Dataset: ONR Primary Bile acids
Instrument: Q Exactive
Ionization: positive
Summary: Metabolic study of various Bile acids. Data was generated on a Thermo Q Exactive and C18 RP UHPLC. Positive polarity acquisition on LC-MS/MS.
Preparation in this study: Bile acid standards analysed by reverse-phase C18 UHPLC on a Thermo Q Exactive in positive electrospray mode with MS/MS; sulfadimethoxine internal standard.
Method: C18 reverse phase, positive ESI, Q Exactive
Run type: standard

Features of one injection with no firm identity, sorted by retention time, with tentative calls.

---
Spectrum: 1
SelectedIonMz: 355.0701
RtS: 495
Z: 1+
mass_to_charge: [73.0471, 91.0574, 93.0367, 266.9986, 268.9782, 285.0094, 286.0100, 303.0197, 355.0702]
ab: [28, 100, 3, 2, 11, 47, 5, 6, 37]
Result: Likely siloxane background ion.

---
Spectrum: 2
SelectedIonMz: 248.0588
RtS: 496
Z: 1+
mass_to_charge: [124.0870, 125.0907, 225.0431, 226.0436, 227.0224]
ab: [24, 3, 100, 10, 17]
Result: Likely siloxane background ion.

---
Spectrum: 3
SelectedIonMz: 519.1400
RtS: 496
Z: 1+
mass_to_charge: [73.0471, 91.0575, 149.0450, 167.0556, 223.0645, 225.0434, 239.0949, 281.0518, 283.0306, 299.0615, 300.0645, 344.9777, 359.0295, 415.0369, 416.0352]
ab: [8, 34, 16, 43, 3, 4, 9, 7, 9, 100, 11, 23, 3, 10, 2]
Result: Likely siloxane background ion.

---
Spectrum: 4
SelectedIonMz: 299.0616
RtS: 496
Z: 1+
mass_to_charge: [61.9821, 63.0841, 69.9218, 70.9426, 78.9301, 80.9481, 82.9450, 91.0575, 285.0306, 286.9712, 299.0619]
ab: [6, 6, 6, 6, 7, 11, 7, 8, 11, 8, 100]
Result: Likely inorganic or metal-containing ion.

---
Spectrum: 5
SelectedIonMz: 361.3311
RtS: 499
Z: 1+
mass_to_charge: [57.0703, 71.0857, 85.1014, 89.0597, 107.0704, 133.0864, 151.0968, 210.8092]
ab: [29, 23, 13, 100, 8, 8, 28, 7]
ion: ["C4H9+", "C5H11+", "C6H13+", null, "C4H11O3+", null, "C6H15O4+", null]
Result: [M+H]+ of C21H44O4; a weak lead is 2-[2-(2-pentadecoxyethoxy)ethoxy]ethanol, CCCCCCCCCCCCCCCOCCOCCOCCO or something close to it. Class: Organooxygen compounds.
Possible structures for C21H44O4 [M+H]+ (probability): 0.67 2-[2-(2-pentadecoxyethoxy)ethoxy]ethanol, CCCCCCCCCCCCCCCOCCOCCOCCO | 0.33 other

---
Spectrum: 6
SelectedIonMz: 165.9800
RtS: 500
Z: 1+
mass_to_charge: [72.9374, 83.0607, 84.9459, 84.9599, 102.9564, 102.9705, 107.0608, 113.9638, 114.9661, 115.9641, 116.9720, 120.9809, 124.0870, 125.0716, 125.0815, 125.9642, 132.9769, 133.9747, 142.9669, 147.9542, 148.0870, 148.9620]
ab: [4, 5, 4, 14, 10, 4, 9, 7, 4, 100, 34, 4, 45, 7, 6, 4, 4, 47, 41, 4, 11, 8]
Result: Likely inorganic or metal-containing ion.

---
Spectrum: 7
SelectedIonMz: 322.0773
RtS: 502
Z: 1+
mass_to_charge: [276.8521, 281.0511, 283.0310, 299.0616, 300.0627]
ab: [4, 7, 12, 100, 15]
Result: Likely siloxane background ion.

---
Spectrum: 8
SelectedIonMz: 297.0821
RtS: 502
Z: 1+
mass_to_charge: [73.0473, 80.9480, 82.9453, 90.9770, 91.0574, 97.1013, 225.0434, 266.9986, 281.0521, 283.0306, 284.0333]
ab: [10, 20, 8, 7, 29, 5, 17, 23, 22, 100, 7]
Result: Probably not a sample metabolite as such: iron adduct ion, FeC10H25O4S+.

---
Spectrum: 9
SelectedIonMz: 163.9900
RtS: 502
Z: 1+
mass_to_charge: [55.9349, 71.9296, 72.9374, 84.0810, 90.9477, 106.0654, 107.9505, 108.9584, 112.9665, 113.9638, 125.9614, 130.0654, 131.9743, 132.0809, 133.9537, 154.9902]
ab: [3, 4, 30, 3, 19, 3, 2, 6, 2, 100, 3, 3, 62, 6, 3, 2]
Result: Likely inorganic or metal-containing ion.

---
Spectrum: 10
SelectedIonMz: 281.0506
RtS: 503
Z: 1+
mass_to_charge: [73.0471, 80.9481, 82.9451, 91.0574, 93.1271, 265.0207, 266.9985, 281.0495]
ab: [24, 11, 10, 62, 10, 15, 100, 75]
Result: Likely siloxane background ion.

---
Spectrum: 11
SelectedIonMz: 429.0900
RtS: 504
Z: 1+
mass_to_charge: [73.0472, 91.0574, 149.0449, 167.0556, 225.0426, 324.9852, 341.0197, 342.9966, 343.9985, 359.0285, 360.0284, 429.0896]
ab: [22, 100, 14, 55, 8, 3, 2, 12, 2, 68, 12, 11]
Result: Likely siloxane background ion.

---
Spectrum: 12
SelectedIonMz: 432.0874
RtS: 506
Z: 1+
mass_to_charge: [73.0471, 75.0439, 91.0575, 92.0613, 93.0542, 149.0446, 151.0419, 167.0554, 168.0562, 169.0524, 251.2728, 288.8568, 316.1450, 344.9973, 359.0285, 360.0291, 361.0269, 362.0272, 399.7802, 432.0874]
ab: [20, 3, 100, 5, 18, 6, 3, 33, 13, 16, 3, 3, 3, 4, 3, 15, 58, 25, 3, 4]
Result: Candidate ion formulas, none certain: C19H18N3O7S+ 0.13. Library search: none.

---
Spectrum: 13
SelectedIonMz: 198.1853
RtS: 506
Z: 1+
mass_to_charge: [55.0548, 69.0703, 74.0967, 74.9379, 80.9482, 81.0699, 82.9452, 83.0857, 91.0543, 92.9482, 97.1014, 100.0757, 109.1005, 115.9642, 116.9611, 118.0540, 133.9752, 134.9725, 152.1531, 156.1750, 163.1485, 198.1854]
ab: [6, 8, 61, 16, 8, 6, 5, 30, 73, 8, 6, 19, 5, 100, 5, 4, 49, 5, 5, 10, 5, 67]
ion: ["C4H7+", "C5H9+", "C4H12N+", null, null, "C6H9+", null, "C6H11+", "C7H7+", null, "C7H13+", "C5H10NO+ loss of C7H14", "C8H13+ loss of C4H11NO", null, null, null, null, null, null, "C10H22N+ loss of C2H2O", "C12H19+ loss of H2O + NH3", "C12H24NO+ precursor"]
Result: Likely formula C12H23NO ([M+H]+, ion C12H24NO+). A better scan would help confirm this.
Possible structures for C12H23NO [M+H]+ (probability): 0.38 Azacyclotridecan-2-one, O=C1CCCCCCCCCCCN1 | 0.04 2-cyclohexyl-N,N-diethylacetamide, CCN(CC)C(=O)CC1CCCCC1 | 0.58 other

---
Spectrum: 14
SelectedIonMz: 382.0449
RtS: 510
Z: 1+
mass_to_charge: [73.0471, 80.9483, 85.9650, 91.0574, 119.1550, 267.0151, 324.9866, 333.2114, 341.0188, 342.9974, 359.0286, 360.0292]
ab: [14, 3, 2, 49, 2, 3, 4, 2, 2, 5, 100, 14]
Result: Likely siloxane background ion.

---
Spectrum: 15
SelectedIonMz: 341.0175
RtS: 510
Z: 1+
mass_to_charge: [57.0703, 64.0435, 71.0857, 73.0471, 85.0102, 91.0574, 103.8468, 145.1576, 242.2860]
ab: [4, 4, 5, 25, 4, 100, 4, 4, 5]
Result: Likely metal adduct ion.

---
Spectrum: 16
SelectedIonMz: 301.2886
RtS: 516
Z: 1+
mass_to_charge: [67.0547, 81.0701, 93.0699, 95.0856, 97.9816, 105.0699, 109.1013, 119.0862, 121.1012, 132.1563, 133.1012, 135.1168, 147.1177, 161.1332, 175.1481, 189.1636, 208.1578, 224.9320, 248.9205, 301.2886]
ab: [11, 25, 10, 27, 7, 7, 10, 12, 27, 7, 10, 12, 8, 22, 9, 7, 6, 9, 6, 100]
ion: ["C5H7+", "C6H9+", "C7H9+", "C7H11+", null, "C8H9+", "C8H13+", "C9H11+", "C9H13+", null, "C10H13+", "C10H15+", "C11H15+", "C12H17+", "C13H19+", "C14H21+", null, null, null, "C22H37+ precursor"]
Result: Tentative composition C22H37+. Another ion of the same compound would help confirm this.

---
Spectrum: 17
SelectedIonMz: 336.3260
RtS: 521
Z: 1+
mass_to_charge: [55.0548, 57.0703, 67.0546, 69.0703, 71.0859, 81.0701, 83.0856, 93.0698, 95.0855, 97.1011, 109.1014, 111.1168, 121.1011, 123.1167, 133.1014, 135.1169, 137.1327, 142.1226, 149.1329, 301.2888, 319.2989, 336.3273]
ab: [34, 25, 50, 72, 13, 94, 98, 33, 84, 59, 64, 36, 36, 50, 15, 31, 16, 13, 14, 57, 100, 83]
ion: ["C4H7+", "C4H9+", "C5H7+", "C5H9+", "C5H11+", "C6H9+", "C6H11+", "C7H9+", "C7H11+", "C7H13+", "C8H13+", "C8H15+", "C9H13+", "C9H15+", "C10H13+", "C10H15+", "C10H17+", "C8H16NO+", "C11H17+", "C22H37+ loss of H2O + NH3", "C22H39O+ loss of NH3", "C22H42NO+ precursor"]
Result: Tentatively the lipid FA 22:2 amide (C22H41NO, [M+H]+).

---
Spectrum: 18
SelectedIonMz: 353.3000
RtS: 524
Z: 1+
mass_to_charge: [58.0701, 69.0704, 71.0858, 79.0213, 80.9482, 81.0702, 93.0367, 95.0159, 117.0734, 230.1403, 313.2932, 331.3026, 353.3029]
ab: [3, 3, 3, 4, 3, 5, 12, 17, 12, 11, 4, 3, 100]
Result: No formula scored well. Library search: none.

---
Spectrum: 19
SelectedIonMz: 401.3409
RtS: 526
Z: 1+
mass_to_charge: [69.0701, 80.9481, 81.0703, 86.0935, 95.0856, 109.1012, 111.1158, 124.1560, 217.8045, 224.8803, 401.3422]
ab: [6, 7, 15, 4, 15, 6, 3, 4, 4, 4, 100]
ion: ["C5H9+", null, "C6H9+", null, "C7H11+", "C8H13+", null, null, null, null, "C27H45O2+ precursor"]
Result: [M+H]+ of C27H44O2; a weak lead is 7-Oxocholesterol, CC(C)CCCC(C)C1CCC2C3C(=O)C=C4CC(O)CCC4(C)C3CCC12C or something close to it. Class: Steroids and steroid derivatives.
Possible structures for C27H44O2 [M+H]+ (probability): 0.47 7-Oxocholesterol, CC(C)CCCC(C)C1CCC2C3C(=O)C=C4CC(O)CCC4(C)C3CCC12C | 0.08 CC(C)CCCC(C)C1CCC2C3C(C=O)=C4CC(O)CCC4(C)C3CCC12C | 0.06 CC(C)CCCC(C)C1CCC2C3CCC4CC(=O)C(=O)CC4(C)C3CCC12C | 0.04 CC(C)CCCC(C)C1CCC2C3CCC4CC(=O)CCC4(C)C3C(=O)CC12C | 0.35 other

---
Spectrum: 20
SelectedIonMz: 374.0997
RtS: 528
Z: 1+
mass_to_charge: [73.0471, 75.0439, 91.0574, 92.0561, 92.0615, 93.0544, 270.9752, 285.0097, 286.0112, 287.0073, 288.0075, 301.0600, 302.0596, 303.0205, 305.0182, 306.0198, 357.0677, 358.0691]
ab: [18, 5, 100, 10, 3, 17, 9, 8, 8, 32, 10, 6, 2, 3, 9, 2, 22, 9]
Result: Candidate ion formulas, none certain: C18H20N3O2S2+ 0.28. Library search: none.

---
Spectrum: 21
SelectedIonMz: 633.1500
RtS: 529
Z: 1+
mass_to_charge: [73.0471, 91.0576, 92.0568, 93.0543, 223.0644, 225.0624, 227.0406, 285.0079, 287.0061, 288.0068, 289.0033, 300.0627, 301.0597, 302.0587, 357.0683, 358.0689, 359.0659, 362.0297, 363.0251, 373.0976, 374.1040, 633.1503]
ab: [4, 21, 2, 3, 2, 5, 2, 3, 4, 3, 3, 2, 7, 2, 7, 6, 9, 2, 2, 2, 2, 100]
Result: No formula scored well. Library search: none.

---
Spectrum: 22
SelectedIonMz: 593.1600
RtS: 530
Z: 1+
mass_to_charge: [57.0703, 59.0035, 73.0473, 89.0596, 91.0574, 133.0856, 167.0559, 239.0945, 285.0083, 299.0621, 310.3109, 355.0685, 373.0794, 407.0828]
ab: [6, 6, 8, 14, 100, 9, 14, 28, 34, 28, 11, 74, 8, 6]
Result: Likely siloxane background ion.
